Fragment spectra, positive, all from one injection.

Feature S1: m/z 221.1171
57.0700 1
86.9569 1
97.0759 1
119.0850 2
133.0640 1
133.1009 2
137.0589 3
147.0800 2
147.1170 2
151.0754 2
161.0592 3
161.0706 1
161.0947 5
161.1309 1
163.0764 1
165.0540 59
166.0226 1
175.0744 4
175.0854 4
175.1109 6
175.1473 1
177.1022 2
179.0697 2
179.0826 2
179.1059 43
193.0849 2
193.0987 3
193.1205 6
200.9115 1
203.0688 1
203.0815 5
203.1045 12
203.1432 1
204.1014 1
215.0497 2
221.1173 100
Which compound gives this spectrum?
Likely formula C13H16O3 ([M+H]+, ion C13H17O3+). Estimated probability 0.79. It comes off at 1.6 min.
Peak assignments: 137.0589 = C8H9O2+ (C5H8O lost) | 161.0592 = C10H9O2+ (C3H8O lost) | 161.0947 = C11H13O+ (C2H4O2 lost) | 165.0540 = C9H9O3+ (C4H8 lost) | 175.0744 = C11H11O2+ (C2H6O lost) | 175.1109 = C12H15O+ (CH2O2 lost) | 179.1059 = C11H15O2+ (C2H2O lost) | 193.0849 = C11H13O3+ (C2H4 lost) | 221.1173 = precursor

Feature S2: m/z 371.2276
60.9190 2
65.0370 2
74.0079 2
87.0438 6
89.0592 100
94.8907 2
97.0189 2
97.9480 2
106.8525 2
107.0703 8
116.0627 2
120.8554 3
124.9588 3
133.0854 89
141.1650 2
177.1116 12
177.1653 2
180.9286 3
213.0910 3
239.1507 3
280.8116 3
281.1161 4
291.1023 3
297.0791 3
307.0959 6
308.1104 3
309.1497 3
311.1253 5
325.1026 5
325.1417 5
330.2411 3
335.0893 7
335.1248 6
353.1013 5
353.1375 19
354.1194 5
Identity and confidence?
Tentatively Octaethylene glycol, OCCOCCOCCOCCOCCOCCOCCOCCO (C16H34O9, [M+H]+). This scan alone may not settle the call. Estimated probability 0.70. It comes off at 1.6 min.
Peak assignments: 87.0438 = C4H7O2+ | 89.0592 = C4H9O2+ | 107.0703 = C4H11O3+ | 133.0854 = C6H13O3+ | 177.1116 = C8H17O4+
Chance of each structure for C16H34O9 [M+H]+: Octaethylene glycol, OCCOCCOCCOCCOCCOCCOCCOCCO: 70% | not listed: 30%

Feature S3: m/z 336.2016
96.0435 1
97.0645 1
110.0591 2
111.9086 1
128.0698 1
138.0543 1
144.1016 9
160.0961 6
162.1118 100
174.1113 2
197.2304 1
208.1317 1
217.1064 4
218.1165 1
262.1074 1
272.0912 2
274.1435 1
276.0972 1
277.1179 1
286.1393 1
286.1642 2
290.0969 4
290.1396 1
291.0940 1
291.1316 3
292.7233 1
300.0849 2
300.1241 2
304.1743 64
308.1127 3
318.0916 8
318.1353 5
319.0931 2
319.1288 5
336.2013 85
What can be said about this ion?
Likely formula C15H29NO7 ([M+H]+, ion C15H30NO7+). Estimated probability 0.70. It comes off at 1.7 min.
Peak assignments: 144.1016 = C7H14NO2+ | 160.0961 = C7H14NO3+ | 162.1118 = C7H16NO3+ | 304.1743 = C14H26NO6+ (CH4O lost) | 336.2013 = precursor

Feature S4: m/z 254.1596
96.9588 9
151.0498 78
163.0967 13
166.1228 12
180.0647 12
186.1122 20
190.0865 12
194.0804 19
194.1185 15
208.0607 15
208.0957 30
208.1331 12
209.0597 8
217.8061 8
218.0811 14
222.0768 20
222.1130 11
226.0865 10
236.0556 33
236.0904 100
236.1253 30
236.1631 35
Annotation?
The ion is C10H24NO6+. This scan alone may not settle the call. It comes off at 1.7 min.

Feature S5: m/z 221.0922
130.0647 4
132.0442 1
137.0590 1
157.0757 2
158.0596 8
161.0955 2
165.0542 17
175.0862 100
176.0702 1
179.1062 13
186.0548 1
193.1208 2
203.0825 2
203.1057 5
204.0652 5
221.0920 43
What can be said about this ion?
Tentatively Oxindolylalanine, NC(CC1C(=O)Nc2ccccc21)C(=O)O (C11H12N2O3, [M+H]+). Estimated probability 0.61. It comes off at 1.4 min.
Peak assignments: 130.0647 = C9H8N+ (C2H5NO3 lost) | 158.0596 = C10H8NO+ (CH5NO2 lost) | 165.0542 = C9H9O3+ (C2H4N2 lost) | 175.0862 = C10H11N2O+ (CH2O2 lost) | 204.0652 = C11H10NO3+ (NH3 lost) | 221.0920 = precursor
Chance of each structure for C11H12N2O3 [M+H]+: Oxindolylalanine, NC(CC1C(=O)Nc2ccccc21)C(=O)O: 61% | O=C(O)C1CC2c3ccccc3NOC2N1: 4% | 2-(3-amino-2-oxo-3,4-dihydro-1H-quinolin-4-yl)acetic acid, NC1C(=O)Nc2ccccc2C1CC(=O)O: 4% | O=C(O)C1CC2(O)c3ccccc3NC2N1: 3% | not listed: 28%

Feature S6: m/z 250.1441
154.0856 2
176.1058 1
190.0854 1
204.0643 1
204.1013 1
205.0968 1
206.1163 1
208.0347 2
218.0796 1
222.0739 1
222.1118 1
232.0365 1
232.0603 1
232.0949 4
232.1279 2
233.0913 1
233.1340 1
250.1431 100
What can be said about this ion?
The ion is C14H20NO3+. This scan alone may not settle the call. It comes off at 1.8 min.

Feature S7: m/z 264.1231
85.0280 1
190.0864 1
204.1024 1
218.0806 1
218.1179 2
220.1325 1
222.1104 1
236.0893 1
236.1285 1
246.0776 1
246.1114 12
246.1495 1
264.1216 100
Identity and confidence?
The ion is C14H18NO4+. This scan alone may not settle the call. Estimated probability 0.98. It comes off at 1.7 min.
Peak assignments: 85.0280 = C4H5O2+ | 190.0864 = C11H12NO2+ (C3H6O2 lost) | 218.0806 = C12H12NO3+ (C2H6O lost) | 220.1325 = C13H18NO2+ (CO2 lost) | 246.1114 = C14H16NO3+ (H2O lost) | 264.1216 = precursor

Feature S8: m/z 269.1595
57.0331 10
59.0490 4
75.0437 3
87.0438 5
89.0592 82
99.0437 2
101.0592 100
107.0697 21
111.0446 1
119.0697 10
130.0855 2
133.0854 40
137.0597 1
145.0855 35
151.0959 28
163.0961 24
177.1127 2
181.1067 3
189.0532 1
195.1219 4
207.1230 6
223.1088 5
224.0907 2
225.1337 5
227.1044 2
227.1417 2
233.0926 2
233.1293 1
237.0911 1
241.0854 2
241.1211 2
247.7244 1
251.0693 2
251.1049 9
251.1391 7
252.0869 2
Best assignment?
Formula candidates: C11H25O7+ 0.79. Top candidate: [M+H]+ of C11H24O7. Under C11H25O7+: peaks explained: 163.0961 C7H15O4+, 151.0959 C6H15O4+, 145.0855 C7H13O3+, 133.0854 C6H13O3+, 119.0697 C5H11O3+, 107.0697 C4H11O3+, 101.0592 C5H9O2+, 89.0592 C4H9O2+, 87.0438 C4H7O2+, 57.0331 C3H5O+. It comes off at 1.8 min.

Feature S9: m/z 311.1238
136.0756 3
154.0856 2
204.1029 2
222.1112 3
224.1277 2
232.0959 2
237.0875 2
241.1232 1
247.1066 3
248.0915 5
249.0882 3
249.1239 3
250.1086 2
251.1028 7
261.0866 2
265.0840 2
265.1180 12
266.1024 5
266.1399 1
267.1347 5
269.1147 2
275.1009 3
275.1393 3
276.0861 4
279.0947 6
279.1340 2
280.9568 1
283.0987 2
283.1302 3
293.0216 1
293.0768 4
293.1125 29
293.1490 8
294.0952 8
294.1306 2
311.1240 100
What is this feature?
Likely formula C14H18N2O6 ([M+H]+, ion C14H19N2O6+). Estimated probability 0.77. It comes off at 1.7 min.
Peak assignments: 136.0756 = C8H10NO+ | 154.0856 = C8H12NO2+ | 222.1112 = C12H16NO3+ (C2H3NO3 lost) | 224.1277 = C12H18NO3+ (C2HNO3 lost) | 232.0959 = C13H14NO3+ (CH5NO3 lost) | 247.1066 = C13H15N2O3+ (CH2O2 + H2O lost) | 248.0915 = C13H14NO4+ (CH5NO2 lost) | 261.0866 = C13H13N2O4+ (CH6O2 lost) | 265.1180 = C13H17N2O4+ (CH2O2 lost) | 275.1009 = C14H15N2O4+ (2 H2O lost) | 276.0861 = C14H14NO5+ (H2O + NH3 lost) | 293.1125 = C14H17N2O5+ (H2O lost) | 294.0952 = C14H16NO6+ (NH3 lost) | 311.1240 = precursor

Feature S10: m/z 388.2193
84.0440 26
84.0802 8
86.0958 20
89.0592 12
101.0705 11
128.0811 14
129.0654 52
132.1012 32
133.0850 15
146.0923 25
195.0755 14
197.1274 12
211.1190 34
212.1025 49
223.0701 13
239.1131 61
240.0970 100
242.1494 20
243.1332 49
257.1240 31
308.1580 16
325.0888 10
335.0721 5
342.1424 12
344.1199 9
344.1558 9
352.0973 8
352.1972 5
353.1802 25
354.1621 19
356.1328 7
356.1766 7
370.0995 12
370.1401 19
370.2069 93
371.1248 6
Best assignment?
Tentatively Gln-Gln-Ile, CCC(C)C(NC(=O)C(CCC(N)=O)NC(=O)C(N)CCC(N)=O)C(=O)O or a related isomer (C16H29N5O6, [M+H]+). Estimated probability 0.50. It comes off at 1.8 min.
Peak assignments: 84.0440 = C4H6NO+ | 84.0802 = C5H10N+ | 86.0958 = C5H12N+ | 89.0592 = C4H9O2+ | 101.0705 = C4H9N2O+ | 128.0811 = C5H10N3O+ | 129.0654 = C5H9N2O2+ | 132.1012 = C6H14NO2+ | 133.0850 = C6H13O3+ | 146.0923 = C5H12N3O2+ | 195.0755 = C9H11N2O3+ | 197.1274 = C10H17N2O2+ | 211.1190 = C9H15N4O2+ | 212.1025 = C9H14N3O3+ | 239.1131 = C10H15N4O3+ | 240.0970 = C10H14N3O4+ | 242.1494 = C11H20N3O3+ | 243.1332 = C11H19N2O4+ | 257.1240 = C10H17N4O4+ | 344.1558 = C13H22N5O6+ (C3H8 lost) | 352.1972 = C16H26N5O4+ (2 H2O lost) | 353.1802 = C16H25N4O5+ (H2O + NH3 lost) | 370.2069 = C16H28N5O5+ (H2O lost)
Chance of each structure for C16H29N5O6 [M+H]+: Gln-Gln-Leu, CC(C)CC(NC(=O)C(CCC(N)=O)NC(=O)C(N)CCC(N)=O)C(=O)O: 28% | Gln-Gln-Ile, CCC(C)C(NC(=O)C(CCC(N)=O)NC(=O)C(N)CCC(N)=O)C(=O)O: 15% | not listed: 57%

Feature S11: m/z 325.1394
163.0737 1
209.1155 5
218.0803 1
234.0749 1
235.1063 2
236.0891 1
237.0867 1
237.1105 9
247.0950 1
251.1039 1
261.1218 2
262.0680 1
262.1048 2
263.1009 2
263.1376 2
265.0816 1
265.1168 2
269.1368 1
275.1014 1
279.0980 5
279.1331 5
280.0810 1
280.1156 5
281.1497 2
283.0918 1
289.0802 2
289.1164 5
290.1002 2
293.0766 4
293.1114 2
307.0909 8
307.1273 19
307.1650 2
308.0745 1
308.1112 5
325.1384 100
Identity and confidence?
Likely formula C15H20N2O6 ([M+H]+, ion C15H21N2O6+). Estimated probability 0.78. It comes off at 1.7 min.
Peak assignments: 209.1155 = C12H17O3+ | 218.0803 = C12H12NO3+ | 234.0749 = C12H12NO4+ (C3H9NO2 lost) | 235.1063 = C12H15N2O3+ (C3H6O3 lost) | 237.0867 = C11H13N2O4+ (C4H8O2 lost) | 237.1105 = C13H17O4+ (C2H4N2O2 lost) | 247.0950 = C14H15O4+ (CH6N2O2 lost) | 261.1218 = C14H17N2O3+ (CH2O2 + H2O lost) | 263.1009 = C13H15N2O4+ (C2H6O2 lost) | 263.1376 = C14H19N2O3+ (CH2O3 lost) | 265.0816 = C12H13N2O5+ (C3H8O lost) | 265.1168 = C13H17N2O4+ (C2H4O2 lost) | 269.1368 = C14H21O5+ (CN2O lost) | 275.1014 = C14H15N2O4+ (CH6O2 lost) | 279.1331 = C14H19N2O4+ (CH2O2 lost) | 280.0810 = C13H14NO6+ (C2H7N lost) | 283.0918 = C12H15N2O6+ (C3H6 lost) | 289.1164 = C15H17N2O4+ (2 H2O lost) | 293.1114 = C14H17N2O5+ (CH4O lost) | 307.1273 = C15H19N2O5+ (H2O lost) | 308.1112 = C15H18NO6+ (NH3 lost) | 325.1384 = precursor

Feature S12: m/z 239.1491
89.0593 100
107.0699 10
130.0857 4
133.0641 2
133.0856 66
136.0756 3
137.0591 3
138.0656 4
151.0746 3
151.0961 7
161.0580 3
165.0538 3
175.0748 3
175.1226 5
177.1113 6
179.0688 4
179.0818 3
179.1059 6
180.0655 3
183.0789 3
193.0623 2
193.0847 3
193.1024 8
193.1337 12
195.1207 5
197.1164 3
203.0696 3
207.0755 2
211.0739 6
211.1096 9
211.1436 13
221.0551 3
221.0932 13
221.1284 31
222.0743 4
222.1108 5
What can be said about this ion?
[M+H]+ of C10H22O6, probably pentaethylene glycol, OCCOCCOCCOCCOCCO. Estimated probability 0.75. It comes off at 1.8 min.
Peak assignments: 89.0593 = C4H9O2+ from *CCOCCO | 107.0699 = C4H11O3+ from *OCCOCCO | 133.0856 = C6H13O3+ from *CCOCCOCCO | 151.0961 = C6H15O4+ from *OCCOCCOCCO | 177.1113 = C8H17O4+ from *CCOCCOCCOCCO
Chance of each structure for C10H22O6 [M+H]+: pentaethylene glycol, OCCOCCOCCOCCOCCO: 75% | not listed: 25%

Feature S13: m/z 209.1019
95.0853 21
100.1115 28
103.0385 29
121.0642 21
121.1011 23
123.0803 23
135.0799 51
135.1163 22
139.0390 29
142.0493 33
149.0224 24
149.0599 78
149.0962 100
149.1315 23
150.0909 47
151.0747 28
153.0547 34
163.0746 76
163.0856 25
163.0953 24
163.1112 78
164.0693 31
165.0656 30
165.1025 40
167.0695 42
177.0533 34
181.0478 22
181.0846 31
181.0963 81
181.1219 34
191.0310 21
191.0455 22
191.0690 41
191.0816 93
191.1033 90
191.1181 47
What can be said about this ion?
Losses from the precursor: CH2O2 to 163.0953. By mass alone: 163.0856 C9H11N2O+, 103.0385 C4H7O3+. It comes off at 1.7 min.

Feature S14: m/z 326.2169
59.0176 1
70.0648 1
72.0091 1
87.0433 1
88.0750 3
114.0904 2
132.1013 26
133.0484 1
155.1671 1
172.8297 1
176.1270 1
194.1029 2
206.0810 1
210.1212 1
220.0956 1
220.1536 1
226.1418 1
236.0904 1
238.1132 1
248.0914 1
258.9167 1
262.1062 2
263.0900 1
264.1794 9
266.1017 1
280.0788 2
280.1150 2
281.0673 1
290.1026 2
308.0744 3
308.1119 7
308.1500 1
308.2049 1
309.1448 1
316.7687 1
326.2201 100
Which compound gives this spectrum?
Formula candidates: C14H32NO7+ 0.85. Under C14H32NO7+: main product ions: 308.2049 C14H30NO6+, 264.1794 C12H26NO5+, 176.1270 C8H18NO3+, 133.0484 C5H9O4+, 132.1013 C6H14NO2+, 114.0904 C6H12NO+, 88.0750 C4H10NO+. It comes off at 1.7 min.

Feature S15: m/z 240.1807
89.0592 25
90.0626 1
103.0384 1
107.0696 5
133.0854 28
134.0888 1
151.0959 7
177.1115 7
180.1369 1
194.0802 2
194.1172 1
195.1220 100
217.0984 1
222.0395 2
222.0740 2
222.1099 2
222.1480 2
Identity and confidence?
[M+NH4]+ of C10H22O5, probably 3,6,9,12-Tetraoxatetradecan-1-ol, CCOCCOCCOCCOCCO. Estimated probability 0.72. It comes off at 1.6 min.
Peak assignments: 89.0592 = C4H9O2+ | 107.0696 = C4H11O3+ from *OCCOCCO | 151.0959 = C6H15O4+ from *OCCOCCOCCO | 177.1115 = C8H17O4+ (C2H9NO lost) | 195.1220 = C8H19O5+ (C2H7N lost)
Chance of each structure for C10H22O5 [M+NH4]+: 3,6,9,12-Tetraoxatetradecan-1-ol, CCOCCOCCOCCOCCO: 72% | not listed: 28%

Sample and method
Source given for the study: environmental samples
Instrument: LTQ Orbitrap Elite
This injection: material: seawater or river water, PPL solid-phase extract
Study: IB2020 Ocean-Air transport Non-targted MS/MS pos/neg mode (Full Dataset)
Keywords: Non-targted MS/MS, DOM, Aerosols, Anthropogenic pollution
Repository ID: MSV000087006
